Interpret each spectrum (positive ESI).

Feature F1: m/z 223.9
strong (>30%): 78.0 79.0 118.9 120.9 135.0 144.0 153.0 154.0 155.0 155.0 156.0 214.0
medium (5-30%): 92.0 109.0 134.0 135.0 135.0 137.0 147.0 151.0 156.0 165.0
Likely inorganic or metal-containing ion. This scan alone may not settle the call. Observed at 8.1 min.

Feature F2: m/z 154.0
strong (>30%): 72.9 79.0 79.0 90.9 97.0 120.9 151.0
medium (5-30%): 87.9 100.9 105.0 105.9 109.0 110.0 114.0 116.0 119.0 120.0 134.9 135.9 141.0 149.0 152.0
Likely inorganic or metal-containing ion. Observed at 7.9 min.

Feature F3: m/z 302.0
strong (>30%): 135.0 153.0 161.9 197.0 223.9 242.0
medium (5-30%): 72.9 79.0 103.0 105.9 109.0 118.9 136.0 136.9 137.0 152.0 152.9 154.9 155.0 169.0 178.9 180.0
Likely inorganic or metal-containing ion. Observed at 8.4 min.

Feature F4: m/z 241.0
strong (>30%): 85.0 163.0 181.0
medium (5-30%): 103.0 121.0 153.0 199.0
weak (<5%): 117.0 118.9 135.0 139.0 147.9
Likely inorganic or metal-containing ion. Observed at 8.0 min.

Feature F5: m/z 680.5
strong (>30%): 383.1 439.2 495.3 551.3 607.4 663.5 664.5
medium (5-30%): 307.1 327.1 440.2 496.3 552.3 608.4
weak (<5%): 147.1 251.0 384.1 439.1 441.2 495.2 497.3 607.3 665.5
Likely Tris(2,4-di-tert-butylphenyl)phosphate, CC(C)(C)c1ccc(OP(=O)(Oc2ccc(C(C)(C)C)cc2C(C)(C)C)Oc2ccc(C(C)(C)C)cc2C(C)(C)C)c(C(C)(C)C)c1 (C42H63O4P, [M+NH4]+). Class: Organic phosphoric acids and derivatives. Observed at 6.9 min.
Chance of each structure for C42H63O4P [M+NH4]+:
  Tris(2,4-di-tert-butylphenyl)phosphate, CC(C)(C)c1ccc(OP(=O)(Oc2ccc(C(C)(C)C)cc2C(C)(C)C)Oc2ccc(C(C)(C)C)cc2C(C)(C)C)c(C(C)(C)C)c1 (0.85)
  something else (0.15)

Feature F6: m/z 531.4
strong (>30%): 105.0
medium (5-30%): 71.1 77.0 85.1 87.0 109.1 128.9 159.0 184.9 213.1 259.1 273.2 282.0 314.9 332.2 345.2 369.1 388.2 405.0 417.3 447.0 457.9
Tentatively Didodecyl 3,3'-sulphinylbispropionate, CCCCCCCCCCCCOC(=O)CC[S+]([O-])CCC(=O)OCCCCCCCCCCCC or a related isomer (C30H58O5S, [M+H]+). Observed at 5.9 min.
Chance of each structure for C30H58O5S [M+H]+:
  Didodecyl 3,3'-sulphinylbispropionate, CCCCCCCCCCCCOC(=O)CC[S+]([O-])CCC(=O)OCCCCCCCCCCCC (0.65)
  CCCCCCCCCCCCOC(=O)CCSCC(O)C(=O)OCCCCCCCCCCCC (0.03)
  something else (0.32)

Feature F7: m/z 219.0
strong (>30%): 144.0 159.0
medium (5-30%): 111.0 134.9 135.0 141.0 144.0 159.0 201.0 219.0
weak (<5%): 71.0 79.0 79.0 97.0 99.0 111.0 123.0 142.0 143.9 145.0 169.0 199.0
Likely inorganic or metal-containing ion. This scan alone may not settle the call. Observed at 8.3 min.

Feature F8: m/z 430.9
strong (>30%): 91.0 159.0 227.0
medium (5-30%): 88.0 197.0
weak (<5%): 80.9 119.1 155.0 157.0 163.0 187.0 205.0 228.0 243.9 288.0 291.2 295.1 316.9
Likely inorganic or metal-containing ion. Observed at 7.7 min.

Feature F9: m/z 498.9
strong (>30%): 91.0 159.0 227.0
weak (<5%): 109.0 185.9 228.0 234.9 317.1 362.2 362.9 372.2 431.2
Probably not a sample metabolite as such: salt cluster ion, C7H3O10F6Na6+. Observed at 7.7 min.

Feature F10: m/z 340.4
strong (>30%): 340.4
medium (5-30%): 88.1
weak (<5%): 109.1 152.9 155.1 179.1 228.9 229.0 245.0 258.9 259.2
Ion formula C22H46NO+; adduct and structure open. This scan alone may not settle the call. Observed at 5.5 min.

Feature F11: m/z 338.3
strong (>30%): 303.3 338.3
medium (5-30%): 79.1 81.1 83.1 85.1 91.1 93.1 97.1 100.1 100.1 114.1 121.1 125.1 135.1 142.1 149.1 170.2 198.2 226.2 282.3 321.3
Likely the lipid FA 22:1 amide (C22H43NO, [M+H]+). Observed at 5.3 min.

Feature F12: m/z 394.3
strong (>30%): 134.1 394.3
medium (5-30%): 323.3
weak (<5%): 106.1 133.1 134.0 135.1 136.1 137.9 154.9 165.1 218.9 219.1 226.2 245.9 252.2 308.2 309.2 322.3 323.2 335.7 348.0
Tentatively DODPA, CC(C)(C)CC(C)(C)c1ccc(Nc2ccc(C(C)(C)CC(C)(C)C)cc2)cc1 (C28H43N, [M+H]+). Class: Benzene and substituted derivatives. Observed at 5.7 min.
Chance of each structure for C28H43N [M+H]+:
  DODPA, CC(C)(C)CC(C)(C)c1ccc(Nc2ccc(C(C)(C)CC(C)(C)C)cc2)cc1 (0.60)
  CCC(C)CC(C)(C)c1ccc(Nc2ccc(C(C)(C)CC(C)(C)C)cc2)cc1 (0.06)
  something else (0.34)

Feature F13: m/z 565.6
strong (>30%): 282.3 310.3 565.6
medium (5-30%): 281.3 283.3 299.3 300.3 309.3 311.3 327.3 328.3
[M+H]+ of C36H72N2O2; probably N-[2-(hexadecanoylamino)ethyl]octadecanamide, CCCCCCCCCCCCCCCCCC(=O)NCCNC(=O)CCCCCCCCCCCCCCC or a near isomer. Class: Fatty Acyls. Observed at 5.7 min.
Chance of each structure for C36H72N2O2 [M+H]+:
  N-[2-(hexadecanoylamino)ethyl]octadecanamide, CCCCCCCCCCCCCCCCCC(=O)NCCNC(=O)CCCCCCCCCCCCCCC (0.73)
  something else (0.27)

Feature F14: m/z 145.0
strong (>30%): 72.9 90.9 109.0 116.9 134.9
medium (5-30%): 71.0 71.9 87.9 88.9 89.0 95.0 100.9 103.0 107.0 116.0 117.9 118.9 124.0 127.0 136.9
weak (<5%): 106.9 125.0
Likely inorganic or metal-containing ion. Observed at 8.4 min.

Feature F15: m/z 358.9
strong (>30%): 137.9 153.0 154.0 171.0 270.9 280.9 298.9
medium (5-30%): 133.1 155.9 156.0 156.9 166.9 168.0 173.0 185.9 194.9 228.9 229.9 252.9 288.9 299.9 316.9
Likely inorganic or metal-containing ion. This scan alone may not settle the call. Observed at 6.2 min.

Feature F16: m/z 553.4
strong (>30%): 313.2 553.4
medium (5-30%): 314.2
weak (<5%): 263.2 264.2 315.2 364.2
Best ion formula, uncertain: C30H58NaO5S+. Observed at 5.8 min.
Chance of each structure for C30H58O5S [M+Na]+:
  Didodecyl 3,3'-sulphinylbispropionate, CCCCCCCCCCCCOC(=O)CC[S+]([O-])CCC(=O)OCCCCCCCCCCCC (0.37)
  something else (0.63)

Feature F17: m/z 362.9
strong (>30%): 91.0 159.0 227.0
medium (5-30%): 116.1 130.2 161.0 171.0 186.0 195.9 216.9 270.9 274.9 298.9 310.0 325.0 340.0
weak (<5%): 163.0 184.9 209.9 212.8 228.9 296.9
Likely inorganic or metal-containing ion. Observed at 7.7 min.

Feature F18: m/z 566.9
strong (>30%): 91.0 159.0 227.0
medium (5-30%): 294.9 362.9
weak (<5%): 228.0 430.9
Likely inorganic or metal-containing ion. Observed at 7.8 min.

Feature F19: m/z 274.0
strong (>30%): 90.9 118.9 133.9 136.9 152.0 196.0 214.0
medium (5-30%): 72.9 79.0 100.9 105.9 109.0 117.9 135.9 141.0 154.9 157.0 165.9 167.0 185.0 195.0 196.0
Likely inorganic or metal-containing ion. Observed at 8.1 min.

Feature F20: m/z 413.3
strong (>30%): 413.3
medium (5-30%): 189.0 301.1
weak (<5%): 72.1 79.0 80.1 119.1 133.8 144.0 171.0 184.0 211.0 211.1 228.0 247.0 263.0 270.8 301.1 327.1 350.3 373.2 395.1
Tentatively Dioctyl Phthalate, CCCCCCCCOC(=O)c1ccccc1C(=O)OCCCCCCCC or a related isomer (C24H38O4, [M+Na]+). Class: Benzene and substituted derivatives. Observed at 5.2 min.
Chance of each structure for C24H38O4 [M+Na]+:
  Dioctyl Phthalate, CCCCCCCCOC(=O)c1ccccc1C(=O)OCCCCCCCC (0.57)
  something else (0.43)

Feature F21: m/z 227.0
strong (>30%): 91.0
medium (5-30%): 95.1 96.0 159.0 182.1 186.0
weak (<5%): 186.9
Probably not a sample metabolite as such: salt cluster ion, C3HO4F3Na3+. Observed at 7.7 min.

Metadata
Mass spectrometer: Maxis II HD Bruker q-TOF
Preparation in this study: Pooled natural product standards from 96-well plates; single LC method for both polarities; Maxis II HD Bruker q-TOF, positive ESI, data-dependent MS/MS.
Run type: standard
Data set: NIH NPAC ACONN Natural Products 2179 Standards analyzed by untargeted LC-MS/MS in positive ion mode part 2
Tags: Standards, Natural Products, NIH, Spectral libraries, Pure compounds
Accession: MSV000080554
